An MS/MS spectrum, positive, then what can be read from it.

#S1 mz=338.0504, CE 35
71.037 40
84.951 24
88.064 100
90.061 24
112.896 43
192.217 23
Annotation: Reads as inorganic or metal-containing ion. A better scan would help confirm this. It comes off at 2.3 min.

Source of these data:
Organism: Vibrio cholerae
Acquired on: Thermo Fusion Orbitrap
Strain: N16961 background
Method: hilic pos
Material: bacterial cells
This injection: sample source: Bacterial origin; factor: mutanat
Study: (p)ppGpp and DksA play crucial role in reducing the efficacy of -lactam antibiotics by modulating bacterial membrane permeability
